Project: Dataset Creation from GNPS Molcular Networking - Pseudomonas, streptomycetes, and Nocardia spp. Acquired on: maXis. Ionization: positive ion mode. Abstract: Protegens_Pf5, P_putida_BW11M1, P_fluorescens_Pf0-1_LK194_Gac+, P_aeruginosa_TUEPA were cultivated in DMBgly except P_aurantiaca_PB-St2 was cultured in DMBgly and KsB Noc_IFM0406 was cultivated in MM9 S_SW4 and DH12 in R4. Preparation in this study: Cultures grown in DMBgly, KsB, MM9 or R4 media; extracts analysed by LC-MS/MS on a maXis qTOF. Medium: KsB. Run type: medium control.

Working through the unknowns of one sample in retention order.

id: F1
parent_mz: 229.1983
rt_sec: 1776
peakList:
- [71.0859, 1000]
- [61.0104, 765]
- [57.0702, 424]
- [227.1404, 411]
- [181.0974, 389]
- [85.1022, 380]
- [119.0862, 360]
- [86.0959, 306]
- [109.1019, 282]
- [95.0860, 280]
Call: By mass alone: 71.0859 C5H11+, 57.0702 C4H9+.

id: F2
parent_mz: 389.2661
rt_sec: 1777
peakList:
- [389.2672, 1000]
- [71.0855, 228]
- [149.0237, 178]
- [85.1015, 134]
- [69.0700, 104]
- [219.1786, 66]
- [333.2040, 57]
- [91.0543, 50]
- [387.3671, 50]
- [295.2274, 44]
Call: Mass differences fit C4H8 to 333.2040. By mass alone: 91.0543 C7H7+, 85.1015 C6H13+, 71.0855 C5H11+, 69.0700 C5H9+.

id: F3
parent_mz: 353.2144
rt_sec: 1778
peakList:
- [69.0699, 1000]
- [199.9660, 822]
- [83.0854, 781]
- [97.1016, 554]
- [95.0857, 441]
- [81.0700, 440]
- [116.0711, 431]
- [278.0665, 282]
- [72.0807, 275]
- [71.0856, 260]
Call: By mass alone: 116.0711 C5H10NO2+, 97.1016 C7H13+, 95.0857 C7H11+, 83.0854 C6H11+, 81.0700 C6H9+, 72.0807 C4H10N+, 71.0856 C5H11+, 69.0699 C5H9+.

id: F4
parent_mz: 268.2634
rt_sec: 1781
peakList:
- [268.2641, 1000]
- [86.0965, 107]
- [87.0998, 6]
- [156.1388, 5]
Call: Tentatively 1-piperidin-1-yldodecan-1-one, CCCCCCCCCCCC(=O)N1CCCCC1 or a related isomer (C17H33NO, [M+H]+).
Assigned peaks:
  86.0965: C5H12N+
  156.1388: C9H18NO+
  268.2641: precursor
Structure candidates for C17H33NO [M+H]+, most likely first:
  1-piperidin-1-yldodecan-1-one, CCCCCCCCCCCC(=O)N1CCCCC1 0.68
  not listed 0.32

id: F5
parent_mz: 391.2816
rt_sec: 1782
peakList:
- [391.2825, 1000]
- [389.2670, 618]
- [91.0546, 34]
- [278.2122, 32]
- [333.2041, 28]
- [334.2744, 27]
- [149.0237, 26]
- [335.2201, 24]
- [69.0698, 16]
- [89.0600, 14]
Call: Likely formula C22H40O4 ([M+Na]+, ion C22H40NaO4+).

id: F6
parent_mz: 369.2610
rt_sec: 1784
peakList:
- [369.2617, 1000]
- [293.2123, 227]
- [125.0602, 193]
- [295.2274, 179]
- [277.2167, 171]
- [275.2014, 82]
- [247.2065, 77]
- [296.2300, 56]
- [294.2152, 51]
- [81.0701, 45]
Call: By mass alone: 125.0602 C7H9O2+, 81.0701 C6H9+.

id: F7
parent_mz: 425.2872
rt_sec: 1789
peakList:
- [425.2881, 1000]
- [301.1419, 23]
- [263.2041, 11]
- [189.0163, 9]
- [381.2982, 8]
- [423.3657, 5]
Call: Tentative composition C22H42NaO6+.

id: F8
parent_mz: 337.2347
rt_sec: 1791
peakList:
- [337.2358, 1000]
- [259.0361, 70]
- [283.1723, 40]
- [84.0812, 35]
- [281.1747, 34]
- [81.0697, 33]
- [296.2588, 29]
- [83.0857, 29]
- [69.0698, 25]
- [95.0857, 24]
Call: By mass alone: 95.0857 C7H11+, 84.0812 C5H10N+, 83.0857 C6H11+, 81.0697 C6H9+, 69.0698 C5H9+.

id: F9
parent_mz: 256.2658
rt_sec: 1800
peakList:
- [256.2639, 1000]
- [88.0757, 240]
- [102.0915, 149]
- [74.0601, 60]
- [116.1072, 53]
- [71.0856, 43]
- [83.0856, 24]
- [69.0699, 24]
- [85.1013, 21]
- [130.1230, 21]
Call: By mass alone: 130.1230 C7H16NO+.

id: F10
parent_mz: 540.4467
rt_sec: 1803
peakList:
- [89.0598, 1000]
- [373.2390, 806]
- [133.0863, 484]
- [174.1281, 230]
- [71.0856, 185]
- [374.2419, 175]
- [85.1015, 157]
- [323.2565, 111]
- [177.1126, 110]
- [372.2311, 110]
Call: Tentative composition C28H62NO8+.
Assigned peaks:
  71.0856: C5H11+
  85.1015: C6H13+
  174.1281: C12H16N+

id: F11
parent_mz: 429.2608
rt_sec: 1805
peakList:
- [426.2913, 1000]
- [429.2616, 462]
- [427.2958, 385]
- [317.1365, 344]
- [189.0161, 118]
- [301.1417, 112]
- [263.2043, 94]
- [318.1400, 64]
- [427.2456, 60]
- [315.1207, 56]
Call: Likely formula C24H38O5 ([M+Na]+, ion C24H38NaO5+). Some main peaks are unassigned, so the spectrum may be mixed.

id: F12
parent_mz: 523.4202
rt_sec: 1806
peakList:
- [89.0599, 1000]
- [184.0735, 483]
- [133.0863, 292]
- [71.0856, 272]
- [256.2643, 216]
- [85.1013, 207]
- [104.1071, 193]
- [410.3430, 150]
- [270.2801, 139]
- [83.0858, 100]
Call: By mass alone: 133.0863 C6H13O3+, 104.1071 C5H14NO+, 89.0599 C4H9O2+, 85.1013 C6H13+, 83.0858 C6H11+, 71.0856 C5H11+.

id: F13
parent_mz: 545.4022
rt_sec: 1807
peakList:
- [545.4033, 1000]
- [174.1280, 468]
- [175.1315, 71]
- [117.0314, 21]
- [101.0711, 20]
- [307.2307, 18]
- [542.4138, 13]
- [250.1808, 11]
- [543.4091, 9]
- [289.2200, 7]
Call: Tentative composition C28H58NaO8+. This ion alone may not settle the call.

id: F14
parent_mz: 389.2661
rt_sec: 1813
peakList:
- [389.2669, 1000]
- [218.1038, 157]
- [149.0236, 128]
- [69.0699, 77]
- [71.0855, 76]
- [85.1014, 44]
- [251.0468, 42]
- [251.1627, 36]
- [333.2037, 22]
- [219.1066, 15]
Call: Tentative composition C22H38NaO4+.

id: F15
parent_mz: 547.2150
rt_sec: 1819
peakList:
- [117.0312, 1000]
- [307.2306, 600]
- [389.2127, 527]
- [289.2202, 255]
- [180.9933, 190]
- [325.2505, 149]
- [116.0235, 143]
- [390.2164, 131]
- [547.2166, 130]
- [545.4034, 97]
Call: Likely formula C27H40O6S2 ([M+Na]+, ion C27H40NaO6S2+). This scan alone may not settle the call.
Assigned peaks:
  116.0235: C6H5NaO+•
  117.0312: C6H6NaO+
  180.9933: C6H6NaO3S+
  289.2202: C16H33O2S+
  307.2306: C16H35O3S+
  325.2505: C21H34NaO+
  547.2166: precursor
Structure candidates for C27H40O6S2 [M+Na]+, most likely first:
  diphenyl pentadecane-1,1-disulfonate, CCCCCCCCCCCCCCC(S(=O)(=O)Oc1ccccc1)S(=O)(=O)Oc1ccccc1 0.44
  not listed 0.56

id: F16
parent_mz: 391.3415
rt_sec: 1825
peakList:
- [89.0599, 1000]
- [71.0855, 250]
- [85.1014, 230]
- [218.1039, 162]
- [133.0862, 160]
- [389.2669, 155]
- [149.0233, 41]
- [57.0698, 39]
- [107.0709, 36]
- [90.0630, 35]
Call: Tentatively 2-[2-[2-(2-tetradecoxyethoxy)ethoxy]ethoxy]ethanol, CCCCCCCCCCCCCCOCCOCCOCCOCCO or a related isomer (C22H46O5, [M+H]+).
Assigned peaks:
  71.0855: C5H11+
  85.1014: C6H13+
Structure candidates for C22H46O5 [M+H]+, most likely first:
  2-[2-[2-(2-tetradecoxyethoxy)ethoxy]ethoxy]ethanol, CCCCCCCCCCCCCCOCCOCCOCCOCCO 0.62
  not listed 0.38

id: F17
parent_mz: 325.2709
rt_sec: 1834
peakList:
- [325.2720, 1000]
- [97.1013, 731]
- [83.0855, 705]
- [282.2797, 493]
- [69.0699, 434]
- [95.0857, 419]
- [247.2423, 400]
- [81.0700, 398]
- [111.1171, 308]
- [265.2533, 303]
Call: By mass alone: 111.1171 C8H15+, 97.1013 C7H13+, 95.0857 C7H11+, 83.0855 C6H11+, 81.0700 C6H9+, 69.0699 C5H9+.

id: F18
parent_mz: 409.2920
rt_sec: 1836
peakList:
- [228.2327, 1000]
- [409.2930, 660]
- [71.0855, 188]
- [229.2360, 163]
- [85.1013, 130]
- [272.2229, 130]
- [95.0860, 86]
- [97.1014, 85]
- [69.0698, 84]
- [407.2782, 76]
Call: By mass alone: 97.1014 C7H13+, 95.0860 C7H11+, 85.1013 C6H13+, 71.0855 C5H11+, 69.0698 C5H9+.

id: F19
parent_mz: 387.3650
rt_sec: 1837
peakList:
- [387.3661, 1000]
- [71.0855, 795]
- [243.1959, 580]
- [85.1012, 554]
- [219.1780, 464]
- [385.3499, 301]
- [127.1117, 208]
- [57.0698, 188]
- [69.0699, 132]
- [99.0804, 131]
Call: Likely formula C24H50OS ([M+H]+, ion C24H51OS+).
Assigned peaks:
  57.0698: C4H9+
  69.0699: C5H9+
  71.0855: C5H11+
  85.1012: C6H13+
  99.0804: C6H11O+
  127.1117: C8H15O+
  219.1780: C12H27OS+
  387.3661: precursor
Structure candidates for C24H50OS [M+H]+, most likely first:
  1-dodecylsulfinyldodecane, CCCCCCCCCCCCS(=O)CCCCCCCCCCCC 0.28
  5-dodecan-5-ylsulfinyldodecane, CCCCCCCC(CCCC)S(=O)C(CCCC)CCCCCCC 0.06
  not listed 0.66

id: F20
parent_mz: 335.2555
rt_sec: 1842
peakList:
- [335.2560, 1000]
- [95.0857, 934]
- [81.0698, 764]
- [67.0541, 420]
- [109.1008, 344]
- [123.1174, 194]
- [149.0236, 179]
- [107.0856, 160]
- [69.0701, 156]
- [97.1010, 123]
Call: Tentative composition C19H36NaO3+.
Assigned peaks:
  67.0541: C5H7+
  69.0701: C5H9+
  81.0698: C6H9+
  95.0857: C7H11+
  97.1010: C7H13+
  107.0856: C8H11+
  109.1008: C8H13+
  123.1174: C9H15+
  335.2560: precursor

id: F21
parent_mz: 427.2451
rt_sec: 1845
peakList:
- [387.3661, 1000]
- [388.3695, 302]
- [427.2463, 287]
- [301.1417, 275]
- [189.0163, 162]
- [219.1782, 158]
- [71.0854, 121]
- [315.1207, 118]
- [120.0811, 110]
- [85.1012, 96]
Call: By mass alone: 120.0811 C8H10N+, 85.1012 C6H13+, 71.0854 C5H11+.

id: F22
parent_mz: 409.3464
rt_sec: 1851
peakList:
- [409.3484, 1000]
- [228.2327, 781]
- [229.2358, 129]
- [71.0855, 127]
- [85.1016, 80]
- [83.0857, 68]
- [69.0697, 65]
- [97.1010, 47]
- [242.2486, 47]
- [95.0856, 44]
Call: Tentative composition C24H50NaOS+. This ion alone may not settle the call.

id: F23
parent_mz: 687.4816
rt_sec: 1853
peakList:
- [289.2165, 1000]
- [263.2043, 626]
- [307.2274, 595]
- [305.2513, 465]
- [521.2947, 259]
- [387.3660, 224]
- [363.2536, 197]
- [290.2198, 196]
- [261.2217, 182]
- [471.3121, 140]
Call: No annotation.

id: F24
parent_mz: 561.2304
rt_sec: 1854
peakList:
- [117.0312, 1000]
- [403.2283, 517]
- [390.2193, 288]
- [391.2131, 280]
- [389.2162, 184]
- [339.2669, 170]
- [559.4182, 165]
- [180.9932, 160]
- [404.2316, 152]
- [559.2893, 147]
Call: Tentative composition C27H38NaO11+.

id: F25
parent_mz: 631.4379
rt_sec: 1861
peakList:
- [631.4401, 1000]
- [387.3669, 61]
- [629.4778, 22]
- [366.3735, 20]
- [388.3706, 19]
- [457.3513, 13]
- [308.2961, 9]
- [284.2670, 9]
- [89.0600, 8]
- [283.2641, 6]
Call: By mass alone: 89.0600 C4H9O2+.

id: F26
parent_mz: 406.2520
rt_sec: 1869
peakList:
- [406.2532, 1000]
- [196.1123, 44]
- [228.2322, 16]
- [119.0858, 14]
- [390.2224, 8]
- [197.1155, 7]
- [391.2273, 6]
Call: Likely diAMS, CC(C)(c1ccccc1)c1ccc(Nc2ccc(C(C)(C)c3ccccc3)cc2)cc1 (C30H31N, [M+H]+).
Assigned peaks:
  119.0858: C9H11+ (*C(C)(C)c1ccccc1)
  196.1123: C14H14N+
  390.2224: C29H28N+
  406.2532: precursor
Structure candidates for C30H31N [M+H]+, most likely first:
  diAMS, CC(C)(c1ccccc1)c1ccc(Nc2ccc(C(C)(C)c3ccccc3)cc2)cc1 0.82
  not listed 0.18

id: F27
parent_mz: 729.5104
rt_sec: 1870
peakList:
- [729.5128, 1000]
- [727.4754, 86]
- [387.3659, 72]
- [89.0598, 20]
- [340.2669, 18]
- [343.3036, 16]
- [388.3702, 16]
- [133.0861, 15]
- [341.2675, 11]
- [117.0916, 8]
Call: By mass alone: 133.0861 C6H13O3+, 117.0916 C6H13O2+, 89.0598 C4H9O2+.

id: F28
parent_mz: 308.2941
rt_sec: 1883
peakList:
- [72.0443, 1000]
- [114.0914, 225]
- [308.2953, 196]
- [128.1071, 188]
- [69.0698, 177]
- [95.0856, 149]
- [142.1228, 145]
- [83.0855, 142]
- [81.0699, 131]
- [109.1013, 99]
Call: A weak lead: FA 18:2 amide of dimethylamine, C20H37NO, [M+H]+.
Assigned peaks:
  69.0698: C5H9+
  72.0443: C3H6NO+
  81.0699: C6H9+
  83.0855: C6H11+
  95.0856: C7H11+
  109.1013: C8H13+
  114.0914: C6H12NO+
  128.1071: C7H14NO+
  142.1228: C8H16NO+
  308.2953: precursor

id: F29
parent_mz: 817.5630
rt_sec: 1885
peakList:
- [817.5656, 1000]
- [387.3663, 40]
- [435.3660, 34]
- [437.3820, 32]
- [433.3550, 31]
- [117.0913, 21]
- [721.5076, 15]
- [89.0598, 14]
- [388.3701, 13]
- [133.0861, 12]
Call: By mass alone: 133.0861 C6H13O3+, 117.0913 C6H13O2+, 89.0598 C4H9O2+.

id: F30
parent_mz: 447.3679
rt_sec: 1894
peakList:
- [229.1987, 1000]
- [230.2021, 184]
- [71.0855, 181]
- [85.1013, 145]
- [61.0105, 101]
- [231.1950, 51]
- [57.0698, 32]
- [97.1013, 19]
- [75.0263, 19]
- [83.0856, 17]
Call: Tentative composition C26H55OS2+.
Assigned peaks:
  61.0105: C2H5S+
  71.0855: C5H11+
  85.1013: C6H13+
  229.1987: C14H29S+
Structure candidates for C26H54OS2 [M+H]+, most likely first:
  CCCCCCCCCCCCSCCS(=O)CCCCCCCCCCCC (in silico) 0.09
  CCCCCCCCCCCCSCCSCCCCCCCCCCCCO (in silico) 0.03
  not listed 0.88
